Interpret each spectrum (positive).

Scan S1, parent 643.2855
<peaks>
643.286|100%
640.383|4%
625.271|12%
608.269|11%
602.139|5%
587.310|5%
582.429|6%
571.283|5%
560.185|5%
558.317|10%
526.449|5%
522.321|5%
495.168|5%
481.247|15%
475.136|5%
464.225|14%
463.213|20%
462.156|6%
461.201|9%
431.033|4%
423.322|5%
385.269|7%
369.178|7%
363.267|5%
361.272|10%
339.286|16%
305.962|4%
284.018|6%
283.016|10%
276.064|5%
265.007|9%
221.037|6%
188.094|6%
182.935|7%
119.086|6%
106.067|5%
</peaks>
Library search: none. No confident formula. Small ions: 119.086 C9H11+, 106.067 C7H8N+. It comes off at 258 s.

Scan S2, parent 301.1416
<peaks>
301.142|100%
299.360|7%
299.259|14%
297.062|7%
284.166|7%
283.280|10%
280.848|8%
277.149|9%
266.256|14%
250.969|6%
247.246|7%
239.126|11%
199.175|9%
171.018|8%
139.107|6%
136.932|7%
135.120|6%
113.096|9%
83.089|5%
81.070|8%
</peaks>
Ion formula probably C16H22NaO4+. A better scan would help confirm this. It comes off at 281 s.

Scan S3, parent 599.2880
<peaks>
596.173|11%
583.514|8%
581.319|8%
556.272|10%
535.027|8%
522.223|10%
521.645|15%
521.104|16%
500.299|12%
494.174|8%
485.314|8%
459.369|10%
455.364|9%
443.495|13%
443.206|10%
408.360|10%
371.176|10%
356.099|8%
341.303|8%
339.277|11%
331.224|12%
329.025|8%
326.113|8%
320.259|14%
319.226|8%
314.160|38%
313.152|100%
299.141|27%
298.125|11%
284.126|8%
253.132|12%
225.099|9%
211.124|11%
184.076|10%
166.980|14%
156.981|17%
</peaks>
Ion C34H39N4O6+, likely [M+H]+ of C34H38N4O6; structure open. Likely class: Tetrapyrroles and derivatives. A better scan would help confirm this. It comes off at 281 s.
Peak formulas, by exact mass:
- 184.076 = C12H10NO+
- 211.124 = C14H15N2+
- 225.099 = C9H13N4O3+
- 253.132 = C11H17N4O3+
- 284.126 = C12H18N3O5+
- 298.125 = C21H16NO+
- 299.141 = C17H19N2O3+
- 313.152 = C13H21N4O5+
- 443.206 = C32H27O2+
Ranked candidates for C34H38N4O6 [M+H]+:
- C=CC1=C(C)C(=Cc2[nH]c(Cc3[nH]c(C=C4NC(=O)C(C)=C4C=C)c(C)c3CCC(=O)O)c(CCC(=O)OC)c2C)NC1=O (0.17)
- C=CC1=C(C)C(=Cc2[nH]c(Cc3[nH]c(C=C4NC(=O)C(C)=C4C=C)c(C)c3CCC(=O)OC)c(CCC(=O)O)c2C)NC1=O (0.06)
- C=CC1=C(C)C(=O)NC1=Cc1[nH]c(Cc2[nH]c(C=C3NC(=O)C(C)=C3C=C)c(C)c2CCC(=O)OC)c(CCC(=O)O)c1C (0.05)
- COc1cc(-c2ccc(N(C)CCN(C)c3ccc(-c4cc(OC)c(C(C)=O)c(OC)c4)nc3)cn2)cc(OC)c1C(C)=O (0.05)
- C=CC1=C(C)C(=Cc2[nH]c(Cc3[nH]c(C=C4NC(=O)C(C=C)=C4C)c(C)c3CCC(=O)OC)c(CCC(=O)O)c2C)NC1=O (0.04)
- other (0.63)

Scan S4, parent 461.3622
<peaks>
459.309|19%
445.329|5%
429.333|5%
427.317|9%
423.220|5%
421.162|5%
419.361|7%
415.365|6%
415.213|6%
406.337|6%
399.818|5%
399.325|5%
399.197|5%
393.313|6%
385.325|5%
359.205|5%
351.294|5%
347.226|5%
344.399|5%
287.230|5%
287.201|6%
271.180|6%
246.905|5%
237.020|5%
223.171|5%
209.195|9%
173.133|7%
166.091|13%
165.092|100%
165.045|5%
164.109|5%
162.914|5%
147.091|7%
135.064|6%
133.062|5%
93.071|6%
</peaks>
Ion formula probably C29H49O4+. It comes off at 284 s.
Peak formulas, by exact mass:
- 93.071 = C7H9+
- 165.092 = C10H13O2+
- 173.133 = C13H17+
- 223.171 = C14H23O2+
- 287.201 = C19H27O2+
- 347.226 = C21H31O4+
Ranked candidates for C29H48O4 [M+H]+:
- 13'-carboxy-alpha-tocopherol, Cc1c(C)c2c(c(C)c1O)CCC(C)(CCCC(C)CCCC(C)CCCC(C)C(=O)O)O2 (0.39)
- other (0.61)

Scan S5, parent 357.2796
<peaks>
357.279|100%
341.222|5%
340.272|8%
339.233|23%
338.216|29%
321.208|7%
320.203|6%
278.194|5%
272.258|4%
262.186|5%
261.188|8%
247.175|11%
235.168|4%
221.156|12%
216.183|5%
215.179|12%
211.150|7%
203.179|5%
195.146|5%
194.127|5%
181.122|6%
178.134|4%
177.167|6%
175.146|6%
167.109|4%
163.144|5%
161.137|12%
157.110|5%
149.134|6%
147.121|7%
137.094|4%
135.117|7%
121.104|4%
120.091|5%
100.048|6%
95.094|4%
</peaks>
Ion formula probably C24H37O2+. It comes off at 248 s.

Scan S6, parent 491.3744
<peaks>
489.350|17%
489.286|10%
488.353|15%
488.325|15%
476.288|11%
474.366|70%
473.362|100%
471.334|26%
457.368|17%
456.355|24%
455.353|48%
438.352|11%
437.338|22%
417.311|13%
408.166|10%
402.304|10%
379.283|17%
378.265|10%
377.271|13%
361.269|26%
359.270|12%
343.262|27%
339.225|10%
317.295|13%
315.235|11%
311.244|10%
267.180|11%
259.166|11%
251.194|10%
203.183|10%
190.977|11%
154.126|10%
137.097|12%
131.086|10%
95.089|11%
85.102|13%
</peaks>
Ion formula C30H51O5+; adduct and structure open. It comes off at 288 s.

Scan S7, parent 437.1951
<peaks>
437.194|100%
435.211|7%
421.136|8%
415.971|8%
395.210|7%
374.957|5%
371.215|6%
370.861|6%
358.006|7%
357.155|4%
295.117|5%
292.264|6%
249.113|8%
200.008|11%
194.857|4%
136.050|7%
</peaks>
Ion formula probably C24H30NaO6+. This ion alone may not settle the call. It comes off at 243 s.

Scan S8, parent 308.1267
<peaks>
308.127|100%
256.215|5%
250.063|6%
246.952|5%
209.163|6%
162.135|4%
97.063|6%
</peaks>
Ion formula C17H19NNaO3+; adduct and structure open. This ion alone may not settle the call. It comes off at 236 s.

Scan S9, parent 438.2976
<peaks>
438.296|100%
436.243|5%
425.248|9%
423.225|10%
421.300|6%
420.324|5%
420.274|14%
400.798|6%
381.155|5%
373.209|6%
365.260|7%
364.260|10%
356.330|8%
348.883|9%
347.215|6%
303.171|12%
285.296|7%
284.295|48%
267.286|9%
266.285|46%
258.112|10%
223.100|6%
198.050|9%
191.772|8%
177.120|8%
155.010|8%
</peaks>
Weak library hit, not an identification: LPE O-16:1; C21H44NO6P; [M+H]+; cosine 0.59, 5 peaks. No confident formula. It comes off at 266 s.

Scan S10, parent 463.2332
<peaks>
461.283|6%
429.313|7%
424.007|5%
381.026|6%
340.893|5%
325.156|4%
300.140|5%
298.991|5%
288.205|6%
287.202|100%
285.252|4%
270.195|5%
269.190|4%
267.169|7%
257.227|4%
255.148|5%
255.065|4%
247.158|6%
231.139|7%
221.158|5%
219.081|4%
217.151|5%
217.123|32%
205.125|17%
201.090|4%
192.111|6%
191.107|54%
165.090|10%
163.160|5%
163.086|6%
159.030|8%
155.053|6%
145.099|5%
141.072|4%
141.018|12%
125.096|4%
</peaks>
Ion formula probably C25H35O8+. It comes off at 244 s.
Peak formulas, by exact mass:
- 125.096 = C8H13O+
- 141.018 = C6H5O4+
- 159.030 = C6H7O5+
- 191.107 = C12H15O2+
- 205.125 = C13H17O2+
- 217.123 = C14H17O2+
- 219.081 = C16H11O+
- 231.139 = C15H19O2+
- 257.227 = C19H29+
- 269.190 = C19H25O+
- 287.202 = C19H27O2+

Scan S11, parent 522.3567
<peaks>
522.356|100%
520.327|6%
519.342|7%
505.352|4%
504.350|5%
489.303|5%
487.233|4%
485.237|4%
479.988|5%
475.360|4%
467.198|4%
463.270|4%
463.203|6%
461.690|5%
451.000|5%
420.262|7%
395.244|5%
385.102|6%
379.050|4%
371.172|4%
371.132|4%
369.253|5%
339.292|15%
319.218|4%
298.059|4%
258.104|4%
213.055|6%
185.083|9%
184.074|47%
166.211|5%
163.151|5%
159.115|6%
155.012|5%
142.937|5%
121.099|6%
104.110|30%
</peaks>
Ion formula C26H53NO7P+; adduct and structure open. It comes off at 267 s.

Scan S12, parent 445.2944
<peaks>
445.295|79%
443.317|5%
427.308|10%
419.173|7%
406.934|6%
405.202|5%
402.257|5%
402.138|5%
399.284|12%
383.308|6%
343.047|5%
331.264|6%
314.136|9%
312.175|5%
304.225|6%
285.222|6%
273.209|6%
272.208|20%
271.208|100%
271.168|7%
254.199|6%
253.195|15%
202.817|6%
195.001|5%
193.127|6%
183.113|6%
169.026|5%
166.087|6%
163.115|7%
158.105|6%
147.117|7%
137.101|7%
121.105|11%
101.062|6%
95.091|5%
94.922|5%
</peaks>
Ion formula probably C27H41O5+. Likely class: Steroids and steroid derivatives. It comes off at 274 s.
Peak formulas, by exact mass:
- 147.117 = C11H15+
- 253.195 = C19H25+
- 271.208 = C19H27O+
- 285.222 = C20H29O+
- 331.264 = C22H35O2+
- 445.295 = precursor
Ranked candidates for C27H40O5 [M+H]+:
- CC12CCC3C(CC=C4CC(OC(=O)CCCCCCC(=O)O)CCC43C)C1CCC2=O (0.39)
- other (0.61)

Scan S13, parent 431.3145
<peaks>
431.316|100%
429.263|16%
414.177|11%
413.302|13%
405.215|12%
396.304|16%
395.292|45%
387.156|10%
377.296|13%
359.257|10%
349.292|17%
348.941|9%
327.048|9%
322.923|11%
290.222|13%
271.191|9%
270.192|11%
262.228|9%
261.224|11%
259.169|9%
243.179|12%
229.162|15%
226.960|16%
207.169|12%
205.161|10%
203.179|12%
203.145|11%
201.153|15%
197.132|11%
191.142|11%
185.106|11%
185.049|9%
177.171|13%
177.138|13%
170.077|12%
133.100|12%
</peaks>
Ion formula C27H43O4+; adduct and structure open. A better scan would help confirm this. It comes off at 265 s.

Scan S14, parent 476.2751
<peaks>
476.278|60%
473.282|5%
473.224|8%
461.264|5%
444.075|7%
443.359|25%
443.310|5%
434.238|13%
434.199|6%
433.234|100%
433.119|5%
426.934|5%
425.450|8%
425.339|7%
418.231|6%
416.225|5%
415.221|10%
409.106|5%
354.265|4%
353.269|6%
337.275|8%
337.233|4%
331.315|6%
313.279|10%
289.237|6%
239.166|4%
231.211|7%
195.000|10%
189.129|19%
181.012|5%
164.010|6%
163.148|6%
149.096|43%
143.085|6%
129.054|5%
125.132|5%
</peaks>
Probably LPE 16:0, C21H44NO7P, as [M+Na]+. It comes off at 260 s.
Peak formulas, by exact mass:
- 125.132 = C9H17+
- 129.054 = C4H10NaO3+
- 143.085 = C11H11+
- 149.096 = C10H13O+
- 164.010 = C2H8NNaO4P+
- 189.129 = C13H17O+
- 239.166 = C14H23O3+
- 289.237 = C16H33O4+
- 337.275 = C19H38NaO3+
- 353.269 = C19H38NaO4+
- 433.234 = C19H39NaO7P+
- 476.278 = precursor

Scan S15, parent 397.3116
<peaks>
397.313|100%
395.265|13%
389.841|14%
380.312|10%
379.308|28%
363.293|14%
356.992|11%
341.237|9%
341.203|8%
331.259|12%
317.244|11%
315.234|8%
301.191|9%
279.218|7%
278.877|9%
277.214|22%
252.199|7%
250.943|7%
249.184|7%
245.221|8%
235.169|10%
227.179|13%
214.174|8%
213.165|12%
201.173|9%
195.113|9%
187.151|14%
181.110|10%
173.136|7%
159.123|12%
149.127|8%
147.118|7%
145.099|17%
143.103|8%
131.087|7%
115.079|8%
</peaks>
Ion formula probably C27H41O2+. It comes off at 258 s.

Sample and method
Organism: Homo sapiens
Instrument: maXis
Project: DrugMetabolism
